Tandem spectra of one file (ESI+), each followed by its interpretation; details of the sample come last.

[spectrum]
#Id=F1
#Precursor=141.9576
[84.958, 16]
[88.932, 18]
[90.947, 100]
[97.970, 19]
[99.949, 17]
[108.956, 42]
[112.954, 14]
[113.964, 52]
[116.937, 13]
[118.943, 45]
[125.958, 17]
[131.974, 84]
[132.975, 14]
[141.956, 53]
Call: Reads as inorganic or metal-containing ion. Retention 893 s.

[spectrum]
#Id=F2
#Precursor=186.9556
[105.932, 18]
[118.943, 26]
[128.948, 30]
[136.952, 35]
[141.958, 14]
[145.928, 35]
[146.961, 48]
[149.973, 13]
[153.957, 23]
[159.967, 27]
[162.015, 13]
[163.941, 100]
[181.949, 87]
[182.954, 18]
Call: Reads as inorganic or metal-containing ion. Retention 893 s.

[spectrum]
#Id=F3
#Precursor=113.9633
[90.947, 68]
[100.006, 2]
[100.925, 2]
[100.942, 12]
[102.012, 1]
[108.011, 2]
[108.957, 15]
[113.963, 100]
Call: Reads as inorganic or metal-containing ion. Retention 893 s.

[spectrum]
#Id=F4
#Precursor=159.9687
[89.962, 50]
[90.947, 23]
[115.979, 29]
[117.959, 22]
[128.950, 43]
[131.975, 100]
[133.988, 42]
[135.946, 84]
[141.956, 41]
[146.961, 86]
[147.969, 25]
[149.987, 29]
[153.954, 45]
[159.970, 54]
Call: Reads as inorganic or metal-containing ion. Retention 893 s.

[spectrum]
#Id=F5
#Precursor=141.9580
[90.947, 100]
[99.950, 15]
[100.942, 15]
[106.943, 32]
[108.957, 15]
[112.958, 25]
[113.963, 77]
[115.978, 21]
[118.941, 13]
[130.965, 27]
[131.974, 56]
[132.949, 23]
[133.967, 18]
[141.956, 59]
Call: Reads as inorganic or metal-containing ion. Retention 894 s.

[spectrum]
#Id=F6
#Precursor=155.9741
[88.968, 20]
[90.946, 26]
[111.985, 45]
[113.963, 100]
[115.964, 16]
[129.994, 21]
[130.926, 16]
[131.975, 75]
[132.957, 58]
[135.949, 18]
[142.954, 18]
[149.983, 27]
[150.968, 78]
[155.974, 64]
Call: Reads as inorganic or metal-containing ion. Retention 894 s.

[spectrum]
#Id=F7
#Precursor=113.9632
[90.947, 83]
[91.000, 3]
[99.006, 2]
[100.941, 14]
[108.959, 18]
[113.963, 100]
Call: Reads as inorganic or metal-containing ion. Retention 894 s.

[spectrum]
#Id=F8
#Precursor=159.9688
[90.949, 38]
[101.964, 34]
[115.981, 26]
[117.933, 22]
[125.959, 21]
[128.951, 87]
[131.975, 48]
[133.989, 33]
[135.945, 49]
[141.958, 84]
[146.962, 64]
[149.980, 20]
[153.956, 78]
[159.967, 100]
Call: Reads as inorganic or metal-containing ion. Retention 895 s.

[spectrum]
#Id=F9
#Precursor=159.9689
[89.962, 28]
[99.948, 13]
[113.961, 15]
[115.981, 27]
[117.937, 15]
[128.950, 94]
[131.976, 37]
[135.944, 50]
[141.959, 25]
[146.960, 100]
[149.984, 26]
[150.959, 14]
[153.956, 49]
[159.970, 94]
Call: Reads as inorganic or metal-containing ion. Retention 896 s.

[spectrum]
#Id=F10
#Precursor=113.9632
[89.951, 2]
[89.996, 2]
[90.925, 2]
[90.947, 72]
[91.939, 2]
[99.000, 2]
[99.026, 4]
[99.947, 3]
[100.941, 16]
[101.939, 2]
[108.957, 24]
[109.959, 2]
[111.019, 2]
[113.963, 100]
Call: Reads as inorganic or metal-containing ion. Retention 896 s.

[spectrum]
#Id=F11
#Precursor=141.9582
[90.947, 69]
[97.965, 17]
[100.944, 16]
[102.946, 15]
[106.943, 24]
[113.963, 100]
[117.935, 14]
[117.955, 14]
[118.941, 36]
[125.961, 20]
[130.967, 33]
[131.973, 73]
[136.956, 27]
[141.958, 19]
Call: Reads as inorganic or metal-containing ion. Retention 896 s.

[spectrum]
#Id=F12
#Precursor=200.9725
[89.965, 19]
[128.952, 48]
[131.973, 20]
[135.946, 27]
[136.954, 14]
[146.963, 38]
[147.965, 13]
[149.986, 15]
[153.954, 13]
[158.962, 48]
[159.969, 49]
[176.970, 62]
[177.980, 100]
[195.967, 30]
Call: Reads as inorganic or metal-containing ion. Retention 896 s.

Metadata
Species: Citrus sinensis
Mass spectrometer: maXis 4G
Study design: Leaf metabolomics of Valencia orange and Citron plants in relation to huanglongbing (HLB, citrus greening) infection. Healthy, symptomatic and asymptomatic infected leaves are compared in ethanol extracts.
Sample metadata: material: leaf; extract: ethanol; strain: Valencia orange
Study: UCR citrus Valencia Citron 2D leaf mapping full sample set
